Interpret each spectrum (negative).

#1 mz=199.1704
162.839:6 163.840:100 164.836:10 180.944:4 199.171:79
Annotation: Tentative composition C12H23O2-. The spectrum may be mixed. tR 7.5 min. Energy setting: 40.

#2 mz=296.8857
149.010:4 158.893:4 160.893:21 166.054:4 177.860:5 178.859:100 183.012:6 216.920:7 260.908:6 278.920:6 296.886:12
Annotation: Likely inorganic or metal-containing ion. tR 7.5 min. Energy setting: 40.

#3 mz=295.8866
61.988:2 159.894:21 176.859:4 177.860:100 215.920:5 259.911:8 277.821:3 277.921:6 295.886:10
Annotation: Likely inorganic or metal-containing ion. tR 7.5 min. Energy setting: 40.

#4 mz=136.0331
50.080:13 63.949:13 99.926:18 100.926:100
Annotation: Tentative composition C4H7O5-. What was isolated is the M+1 isotope of that ion. The spectrum may be mixed. tR 7.6 min. Energy setting: 40.

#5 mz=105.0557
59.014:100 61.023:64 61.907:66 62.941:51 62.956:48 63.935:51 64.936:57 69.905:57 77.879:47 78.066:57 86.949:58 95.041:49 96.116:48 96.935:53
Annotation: C4H9O3-; most likely C4H10O3 as [M-H]-. No structure assigned. Much of the strong signal is not assigned to this ion. tR 7.6 min. Energy setting: 40.

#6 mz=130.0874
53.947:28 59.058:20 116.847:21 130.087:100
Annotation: The ion is C6H12NO2-. tR 7.6 min. Energy setting: 40.

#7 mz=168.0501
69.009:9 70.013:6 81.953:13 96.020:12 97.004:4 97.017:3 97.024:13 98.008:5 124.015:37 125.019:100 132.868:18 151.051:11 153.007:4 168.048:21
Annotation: Unknown. The spectrum may be mixed. tR 7.6 min. Energy setting: 40.

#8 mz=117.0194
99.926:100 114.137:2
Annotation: Tentative composition C4H5O4-. This ion alone may not settle the call. The spectrum may be mixed. tR 7.7 min. Energy setting: 40.

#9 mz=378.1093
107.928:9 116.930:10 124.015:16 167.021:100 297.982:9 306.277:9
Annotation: Formula candidates: C18H18F2N3O2S- (54% of fragment height). tR 7.7 min. Energy setting: 40.

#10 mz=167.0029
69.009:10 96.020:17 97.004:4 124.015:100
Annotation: Unassigned. The spectrum may be mixed. tR 7.7 min. Energy setting: 40.

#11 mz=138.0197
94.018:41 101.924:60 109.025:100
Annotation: The ion is C6H4NO3-. Much of the strong signal is not assigned to this ion. tR 7.7 min. Energy setting: 40.

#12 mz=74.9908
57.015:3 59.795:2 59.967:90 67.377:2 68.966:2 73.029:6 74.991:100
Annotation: Likely inorganic or metal-containing ion. The spectrum may be mixed. tR 7.7 min. Energy setting: 40.

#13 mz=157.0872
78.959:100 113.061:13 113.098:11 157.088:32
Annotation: Tentative composition C8H13O3-. The spectrum may be mixed. tR 7.7 min. Energy setting: 40.

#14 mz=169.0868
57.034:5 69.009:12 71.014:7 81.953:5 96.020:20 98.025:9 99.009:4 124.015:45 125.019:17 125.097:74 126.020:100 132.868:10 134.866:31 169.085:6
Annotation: Neutral losses: CO2 to 125.097. The spectrum may be mixed. tR 7.7 min. Energy setting: 40.

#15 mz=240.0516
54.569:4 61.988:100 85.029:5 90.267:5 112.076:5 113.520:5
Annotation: The ion is C10H10NO6-. tR 7.7 min. Energy setting: 40.
Peaks:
- m/z 85.029 C4H5O2-

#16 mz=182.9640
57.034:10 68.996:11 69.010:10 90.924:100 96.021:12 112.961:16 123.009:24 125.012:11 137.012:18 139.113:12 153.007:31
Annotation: Unknown. The spectrum may be mixed. tR 7.8 min. Energy setting: 40.

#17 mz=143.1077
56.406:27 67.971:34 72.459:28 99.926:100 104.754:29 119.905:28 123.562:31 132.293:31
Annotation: Tentative composition C8H15O2-. Much of the strong signal is not assigned to this ion. tR 7.8 min. Energy setting: 40.

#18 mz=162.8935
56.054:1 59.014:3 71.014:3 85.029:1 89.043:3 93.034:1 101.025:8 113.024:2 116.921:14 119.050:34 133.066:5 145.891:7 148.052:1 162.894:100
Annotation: Not annotated. The spectrum may be mixed. tR 7.8 min. Energy setting: 40.

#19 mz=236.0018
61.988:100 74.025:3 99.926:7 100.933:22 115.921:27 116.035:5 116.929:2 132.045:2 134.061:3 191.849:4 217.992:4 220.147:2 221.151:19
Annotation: Formula candidates: C10H6NO4S- (36% of fragment height). The spectrum may be mixed. tR 7.9 min. Energy setting: 40.

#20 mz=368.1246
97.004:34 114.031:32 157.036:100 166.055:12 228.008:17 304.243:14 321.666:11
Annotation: Formula candidates: C17H20F2N3O2S- (69% of fragment height). tR 7.9 min. Energy setting: 40.

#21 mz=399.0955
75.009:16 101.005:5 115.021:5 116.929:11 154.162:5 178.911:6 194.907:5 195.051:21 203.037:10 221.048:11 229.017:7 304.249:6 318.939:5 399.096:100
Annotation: No confident match or formula. tR 8.0 min. Energy setting: 40.

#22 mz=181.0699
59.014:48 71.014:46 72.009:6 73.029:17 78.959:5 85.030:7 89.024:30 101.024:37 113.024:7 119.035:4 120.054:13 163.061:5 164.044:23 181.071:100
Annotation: Likely Tyrosine, NC(Cc1ccc(O)cc1)C(=O)O (C9H11NO3, [M-H]-). What was isolated is the M+1 isotope of that ion. tR 8.0 min. Energy setting: 40.

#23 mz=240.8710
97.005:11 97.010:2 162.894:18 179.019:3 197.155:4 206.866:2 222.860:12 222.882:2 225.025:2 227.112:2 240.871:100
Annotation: Likely inorganic or metal-containing ion. tR 8.0 min. Energy setting: 40.

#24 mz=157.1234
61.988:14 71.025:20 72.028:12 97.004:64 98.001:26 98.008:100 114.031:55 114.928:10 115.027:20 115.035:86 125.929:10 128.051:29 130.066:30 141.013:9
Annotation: The ion is C9H17O2-. A better scan would help confirm this. Much of the strong signal is not assigned to this ion. The spectrum may be mixed. tR 8.0 min. Energy setting: 40.

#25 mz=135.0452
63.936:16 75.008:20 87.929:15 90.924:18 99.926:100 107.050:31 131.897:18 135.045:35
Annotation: C8H7O2-; most likely C8H8O2 as [M-H]-. No structure assigned. The spectrum may be mixed. tR 8.0 min. Energy setting: 40.

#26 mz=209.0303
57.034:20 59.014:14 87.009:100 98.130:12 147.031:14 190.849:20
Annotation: C6H9O8-; most likely C6H10O8 as [M-H]-. No structure assigned. tR 8.0 min. Energy setting: 40.
Peaks:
- m/z 57.034 C3H5O-
- m/z 59.014 C2H3O2-
- m/z 87.009 C3H3O3-
- m/z 147.031 C5H7O5- (loss of CH2O3)
Chance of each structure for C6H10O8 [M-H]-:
- Mucic acid, O=C(O)C(O)C(O)C(O)C(O)C(=O)O, p=0.16
- 2-hydroxy-2-(1,2,3-trihydroxypropyl)propanedioic acid, O=C(O)C(O)(C(=O)O)C(O)C(O)CO, p=0.06
- 2,3-dihydroxy-2,3-bis(hydroxymethyl)butanedioic acid, O=C(O)C(O)(CO)C(O)(CO)C(=O)O, p=0.04
- something else, p=0.74

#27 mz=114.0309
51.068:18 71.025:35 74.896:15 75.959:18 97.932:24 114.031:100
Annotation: C3H4N3O2-; most likely C3H5N3O2 as [M-H]-. No structure assigned. tR 8.0 min. Energy setting: 40.

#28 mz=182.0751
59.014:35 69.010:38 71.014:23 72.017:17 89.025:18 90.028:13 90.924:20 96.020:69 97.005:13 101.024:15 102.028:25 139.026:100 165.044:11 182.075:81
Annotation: The ion is C6H13O6-. What was isolated is the M+1 isotope of that ion. The spectrum may be mixed. tR 8.0 min. Energy setting: 40.

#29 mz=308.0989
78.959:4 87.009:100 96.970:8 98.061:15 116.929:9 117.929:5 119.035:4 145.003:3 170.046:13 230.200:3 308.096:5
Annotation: Likely N-acetylneuraminate, CC(=O)NC1C(O)CC(O)(C(=O)O)OC1C(O)C(O)CO (C11H19NO9, [M-H]-). tR 8.1 min. Energy setting: 40.
Peaks:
- m/z 87.009 C3H3O3-
- m/z 98.061 C5H8NO-
- m/z 170.046 C7H8NO4-
- m/z 308.096 C11H18NO9- (precursor)
Chance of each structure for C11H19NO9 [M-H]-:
- N-acetylneuraminate, CC(=O)NC1C(O)CC(O)(C(=O)O)OC1C(O)C(O)CO, p=0.78
- Aceneuramic acid, CC(=O)NC(C(O)CC(=O)C(=O)O)C(O)C(O)C(O)CO, p=0.08
- something else, p=0.14

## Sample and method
Mass spectrometer: Thermo Q Exactive HF-X Orbitrap
Study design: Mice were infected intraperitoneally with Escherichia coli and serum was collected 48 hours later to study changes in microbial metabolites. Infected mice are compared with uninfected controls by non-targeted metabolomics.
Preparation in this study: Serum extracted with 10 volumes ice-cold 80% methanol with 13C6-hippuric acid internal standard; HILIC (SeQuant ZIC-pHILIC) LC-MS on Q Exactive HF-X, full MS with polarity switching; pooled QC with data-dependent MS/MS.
Method: negative ion data-dependent MS/MS
Run type: pooled QC
Sample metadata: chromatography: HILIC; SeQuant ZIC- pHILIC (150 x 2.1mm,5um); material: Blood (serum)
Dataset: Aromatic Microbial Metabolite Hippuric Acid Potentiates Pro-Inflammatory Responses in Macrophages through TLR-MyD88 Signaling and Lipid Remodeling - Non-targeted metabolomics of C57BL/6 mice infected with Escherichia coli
